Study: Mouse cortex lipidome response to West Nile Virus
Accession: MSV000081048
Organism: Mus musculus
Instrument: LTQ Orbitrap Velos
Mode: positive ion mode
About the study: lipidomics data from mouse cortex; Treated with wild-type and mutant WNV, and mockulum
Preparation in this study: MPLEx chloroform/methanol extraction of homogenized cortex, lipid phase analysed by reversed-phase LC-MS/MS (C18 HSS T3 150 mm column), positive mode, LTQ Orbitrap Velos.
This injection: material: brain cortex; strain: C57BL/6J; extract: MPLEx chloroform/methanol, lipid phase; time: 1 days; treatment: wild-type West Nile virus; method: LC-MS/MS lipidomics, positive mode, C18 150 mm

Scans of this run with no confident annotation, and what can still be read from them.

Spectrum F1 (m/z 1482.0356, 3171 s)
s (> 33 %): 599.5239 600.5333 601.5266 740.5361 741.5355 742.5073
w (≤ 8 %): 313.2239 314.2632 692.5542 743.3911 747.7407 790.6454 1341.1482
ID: Ion formula probably C83H151O17P2+. A better scan would help confirm this. Some main peaks are unassigned, so the spectrum may be mixed.

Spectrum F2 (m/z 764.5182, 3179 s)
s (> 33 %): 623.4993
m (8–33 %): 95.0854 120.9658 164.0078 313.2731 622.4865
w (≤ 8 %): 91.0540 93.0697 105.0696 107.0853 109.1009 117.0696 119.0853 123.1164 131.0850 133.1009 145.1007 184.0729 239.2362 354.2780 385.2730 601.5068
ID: Ion formula C43H75NO8P+; adduct and structure open.

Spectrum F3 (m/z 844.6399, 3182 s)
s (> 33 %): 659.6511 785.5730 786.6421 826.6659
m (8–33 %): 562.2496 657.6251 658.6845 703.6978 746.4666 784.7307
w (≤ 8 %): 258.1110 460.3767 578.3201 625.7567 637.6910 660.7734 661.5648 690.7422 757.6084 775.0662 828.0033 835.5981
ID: Ion formula probably C47H91NO9P+. A better scan would help confirm this.

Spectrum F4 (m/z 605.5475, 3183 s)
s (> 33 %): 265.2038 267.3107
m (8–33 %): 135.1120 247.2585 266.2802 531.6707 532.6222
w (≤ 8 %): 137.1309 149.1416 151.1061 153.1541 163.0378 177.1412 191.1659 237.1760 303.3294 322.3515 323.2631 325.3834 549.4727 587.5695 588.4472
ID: Ion formula probably C39H73O4+.

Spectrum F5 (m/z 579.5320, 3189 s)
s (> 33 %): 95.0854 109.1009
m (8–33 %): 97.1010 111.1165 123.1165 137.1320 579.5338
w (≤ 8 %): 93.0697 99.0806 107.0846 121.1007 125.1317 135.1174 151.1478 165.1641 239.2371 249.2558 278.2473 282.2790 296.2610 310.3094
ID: Ion formula probably C37H71O4+.
Annotated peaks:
- 579.5338 C37H71O4+ precursor
- 137.1320 C10H17+
- 123.1165 C9H15+
- 111.1165 C8H15+
- 109.1009 C8H13+
- 97.1010 C7H13+
- 95.0854 C7H11+

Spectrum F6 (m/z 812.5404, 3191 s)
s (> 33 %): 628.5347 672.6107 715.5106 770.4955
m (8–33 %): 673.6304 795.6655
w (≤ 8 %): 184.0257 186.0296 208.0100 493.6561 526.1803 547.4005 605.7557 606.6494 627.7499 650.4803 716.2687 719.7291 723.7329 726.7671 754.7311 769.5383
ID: Ion formula probably C44H79NO10P+.

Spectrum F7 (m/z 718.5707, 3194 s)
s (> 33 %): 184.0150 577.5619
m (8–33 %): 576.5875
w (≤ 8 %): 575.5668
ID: Ion formula probably C40H81NO7P+.
Annotated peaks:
- 184.0150 C7H7NO3P+

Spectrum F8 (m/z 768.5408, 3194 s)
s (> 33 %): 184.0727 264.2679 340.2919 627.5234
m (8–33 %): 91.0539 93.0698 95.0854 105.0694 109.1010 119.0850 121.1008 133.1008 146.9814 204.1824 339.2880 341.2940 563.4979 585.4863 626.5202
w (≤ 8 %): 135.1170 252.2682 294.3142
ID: Ion formula probably C43H77NO8P+. The selected precursor is its M+2 isotope peak.

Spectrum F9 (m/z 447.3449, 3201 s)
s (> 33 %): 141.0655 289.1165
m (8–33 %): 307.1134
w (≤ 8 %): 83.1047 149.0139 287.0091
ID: Ion formula probably C28H47O4+. A better scan would help confirm this. Some main peaks are unassigned, so the spectrum may be mixed.

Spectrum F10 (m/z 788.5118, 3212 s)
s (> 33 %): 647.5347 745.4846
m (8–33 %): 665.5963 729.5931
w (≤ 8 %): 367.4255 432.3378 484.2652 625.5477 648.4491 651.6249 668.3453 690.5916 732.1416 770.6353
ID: Ion formula probably C43H76NNaO8P+. A better scan would help confirm this.

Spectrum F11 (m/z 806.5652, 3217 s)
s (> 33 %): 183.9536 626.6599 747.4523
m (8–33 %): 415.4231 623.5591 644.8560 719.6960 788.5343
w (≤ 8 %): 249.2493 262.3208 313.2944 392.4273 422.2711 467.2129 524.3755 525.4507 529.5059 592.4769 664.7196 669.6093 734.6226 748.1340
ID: Ion formula probably C46H81NO8P+. Some main peaks are unassigned, so the spectrum may be mixed.

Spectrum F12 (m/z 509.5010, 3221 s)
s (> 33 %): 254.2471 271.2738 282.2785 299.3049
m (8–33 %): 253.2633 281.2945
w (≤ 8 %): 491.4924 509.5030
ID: Likely N-[2-(tetradecanoylamino)ethyl]hexadecanamide, CCCCCCCCCCCCCCCC(=O)NCCNC(=O)CCCCCCCCCCCCC or a close isomer (C32H64N2O2, [M+H]+). Likely class: Fatty Acyls.
Structure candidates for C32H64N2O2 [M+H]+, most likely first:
- 0.79 N-[2-(tetradecanoylamino)ethyl]hexadecanamide, CCCCCCCCCCCCCCCC(=O)NCCNC(=O)CCCCCCCCCCCCC
- 0.21 something else
Annotated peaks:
- 509.5030 C32H65N2O2+ precursor
- 299.3049 C18H39N2O+
- 282.2785 C18H36NO+
- 281.2945 C18H37N2+
- 271.2738 C16H35N2O+
- 254.2471 C16H32NO+
- 253.2633 C16H33N2+

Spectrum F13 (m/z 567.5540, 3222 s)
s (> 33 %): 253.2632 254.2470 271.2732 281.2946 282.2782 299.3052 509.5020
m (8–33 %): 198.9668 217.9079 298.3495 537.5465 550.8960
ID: Mass differences fit CH2O to 537.5465. Candidate ion formulas, none certain: C34H71N4O2+, score 0.32.

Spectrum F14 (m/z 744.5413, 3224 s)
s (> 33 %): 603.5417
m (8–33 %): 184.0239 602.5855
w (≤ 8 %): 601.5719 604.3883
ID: Ion formula probably C41H77NO8P+. The selected precursor is its M+2 isotope peak.

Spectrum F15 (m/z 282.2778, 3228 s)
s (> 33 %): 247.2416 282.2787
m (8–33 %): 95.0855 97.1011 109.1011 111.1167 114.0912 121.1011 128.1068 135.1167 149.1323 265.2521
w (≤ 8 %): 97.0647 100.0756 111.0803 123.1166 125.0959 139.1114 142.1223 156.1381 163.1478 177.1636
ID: Tentatively the lipid FA 18:1 amide (C18H35NO, [M+H]+).
Annotated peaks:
- 282.2787 C18H36NO+ precursor
- 265.2521 C18H33O+ (loss of NH3)
- 247.2416 C18H31+ (loss of H2O + NH3)
- 156.1381 C9H18NO+ (loss of C9H18)
- 149.1323 C11H17+ (loss of C7H19NO)
- 142.1223 C8H16NO+ (loss of C10H20)
- 139.1114 C9H15O+ (loss of C9H21N)
- 135.1167 C10H15+ (loss of C8H21NO)
- 128.1068 C7H14NO+ (loss of C11H22)
- 125.0959 C8H13O+ (loss of C10H23N)
- 123.1166 C9H15+ (loss of C9H21NO)
- 121.1011 C9H13+ (loss of C9H23NO)
- 114.0912 C6H12NO+ (loss of C12H24)
- 111.1167 C8H15+ (loss of C10H21NO)
- 111.0803 C7H11O+ (loss of C11H25N)
- 109.1011 C8H13+ (loss of C10H23NO)
- 100.0756 C5H10NO+ (loss of C13H26)
- 97.1011 C7H13+ (loss of C11H23NO)
- 97.0647 C6H9O+ (loss of C12H27N)
- 95.0855 C7H11+ (loss of C11H25NO)

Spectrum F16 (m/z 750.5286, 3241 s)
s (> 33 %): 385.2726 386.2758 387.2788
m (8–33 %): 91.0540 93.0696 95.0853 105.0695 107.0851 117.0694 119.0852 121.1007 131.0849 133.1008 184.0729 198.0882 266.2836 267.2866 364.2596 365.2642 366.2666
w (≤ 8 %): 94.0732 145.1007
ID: Small ions: 145.1007 C11H13+, 133.1008 C10H13+, 131.0849 C10H11+, 121.1007 C9H13+, 119.0852 C9H11+, 117.0694 C9H9+, 107.0851 C8H11+, 105.0695 C8H9+, 95.0853 C7H11+, 93.0696 C7H9+, 91.0540 C7H7+. Often a marker: 91.0540 (benzyl or tropylium); isomers are possible.

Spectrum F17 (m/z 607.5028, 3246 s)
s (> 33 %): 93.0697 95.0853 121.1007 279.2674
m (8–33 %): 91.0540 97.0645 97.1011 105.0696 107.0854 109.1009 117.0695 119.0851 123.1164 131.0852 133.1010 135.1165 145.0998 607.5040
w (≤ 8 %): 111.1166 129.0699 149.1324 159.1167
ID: Ion formula probably C41H67O3+.
Annotated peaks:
- 607.5040 C41H67O3+ precursor
- 279.2674 C19H35O+
- 159.1167 C12H15+
- 149.1324 C11H17+
- 135.1165 C10H15+
- 133.1010 C10H13+
- 131.0852 C10H11+
- 129.0699 C10H9+
- 123.1164 C9H15+
- 121.1007 C9H13+
- 119.0851 C9H11+
- 117.0695 C9H9+
- 111.1166 C8H15+
- 109.1009 C8H13+
- 107.0854 C8H11+
- 105.0696 C8H9+
- 97.1011 C7H13+
- 97.0645 C6H9O+
- 95.0853 C7H11+
- 93.0697 C7H9+
- 91.0540 C7H7+

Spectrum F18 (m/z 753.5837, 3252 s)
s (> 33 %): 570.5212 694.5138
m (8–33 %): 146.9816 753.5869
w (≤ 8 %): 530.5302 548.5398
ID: Probably SM 36:1;O2, C41H83N2O6P, as [M+Na]+.
Annotated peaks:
- 753.5869 C41H83N2NaO6P+ precursor
- 694.5138 C38H74NNaO6P+ (loss of C3H9N)
- 146.9816 C2H5NaO4P+

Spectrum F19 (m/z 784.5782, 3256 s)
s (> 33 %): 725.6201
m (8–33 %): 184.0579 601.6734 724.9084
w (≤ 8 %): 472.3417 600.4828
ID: Ion formula probably C44H83NO8P+. A better scan would help confirm this.

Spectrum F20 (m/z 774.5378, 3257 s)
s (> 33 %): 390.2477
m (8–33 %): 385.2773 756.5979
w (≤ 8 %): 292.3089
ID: Ion formula probably C45H77NO7P+. A better scan would help confirm this.

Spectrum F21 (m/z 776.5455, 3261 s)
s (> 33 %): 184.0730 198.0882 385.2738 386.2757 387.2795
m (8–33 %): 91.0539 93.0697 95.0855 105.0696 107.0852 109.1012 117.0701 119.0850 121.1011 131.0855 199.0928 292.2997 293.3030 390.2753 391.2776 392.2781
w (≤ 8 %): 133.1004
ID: Small ions: 133.1004 C10H13+, 131.0855 C10H11+, 121.1011 C9H13+, 119.0850 C9H11+, 117.0701 C9H9+, 109.1012 C8H13+, 107.0852 C8H11+, 105.0696 C8H9+, 95.0855 C7H11+, 93.0697 C7H9+, 91.0539 C7H7+. Often a marker: 91.0539 (benzyl or tropylium); isomers are possible.

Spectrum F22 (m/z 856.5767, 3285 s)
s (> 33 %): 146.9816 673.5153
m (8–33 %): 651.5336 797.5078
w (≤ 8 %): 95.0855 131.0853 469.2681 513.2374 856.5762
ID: Tentatively the lipid PC 40:6 (C48H84NO8P, [M+Na]+).
Annotated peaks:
- 856.5762 C48H84NNaO8P+ precursor
- 797.5078 C45H75NaO8P+ (loss of C3H9N)
- 513.2374 C27H39NaO6P+
- 146.9816 C2H5NaO4P+
